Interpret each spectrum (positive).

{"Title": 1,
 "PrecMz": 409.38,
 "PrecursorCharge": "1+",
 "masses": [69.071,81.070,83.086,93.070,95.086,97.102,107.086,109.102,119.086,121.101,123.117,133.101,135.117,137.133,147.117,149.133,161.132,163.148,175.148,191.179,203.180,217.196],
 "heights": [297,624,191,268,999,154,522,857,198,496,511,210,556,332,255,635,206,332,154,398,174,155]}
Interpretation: Fragments with one fitting formula: 149.133 C11H17+, 137.133 C10H17+, 135.117 C10H15+, 123.117 C9H15+, 109.102 C8H13+, 107.086 C8H11+, 95.086 C7H11+, 81.070 C6H9+. No formula scored well. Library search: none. Retention 7.9 min.

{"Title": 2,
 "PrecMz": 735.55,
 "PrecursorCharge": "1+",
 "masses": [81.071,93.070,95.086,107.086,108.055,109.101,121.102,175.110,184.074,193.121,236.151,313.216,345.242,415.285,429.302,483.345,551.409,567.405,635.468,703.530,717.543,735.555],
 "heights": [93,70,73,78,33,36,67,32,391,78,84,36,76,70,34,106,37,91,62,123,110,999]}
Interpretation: Fragments with one fitting formula: 109.101 C8H13+, 93.070 C7H9+. No formula scored well. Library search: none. Retention 7.9 min.

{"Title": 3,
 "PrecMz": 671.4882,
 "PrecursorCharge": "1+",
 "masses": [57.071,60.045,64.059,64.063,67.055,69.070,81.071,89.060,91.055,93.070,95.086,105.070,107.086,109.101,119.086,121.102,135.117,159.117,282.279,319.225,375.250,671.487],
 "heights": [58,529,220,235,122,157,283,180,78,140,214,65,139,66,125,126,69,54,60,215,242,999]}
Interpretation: Fragments with one fitting formula: 119.086 C9H11+, 107.086 C8H11+, 95.086 C7H11+, 93.070 C7H9+, 91.055 C7H7+, 89.060 C4H9O2+, 69.070 C5H9+, 67.055 C5H7+. No formula scored well. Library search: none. Retention 7.9 min.

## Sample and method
Source: Euphorbiaceae
Instrument: Q-Exactive Plus
Preparation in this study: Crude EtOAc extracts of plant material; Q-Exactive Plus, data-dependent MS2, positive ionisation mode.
Run details: setting: New Caledonia; extract: ethyl acetate; material: plant crude extract; method: Q-Exactive Plus, ddMS2, positive mode
Study: New Caledonian Euphorbiaceae part1
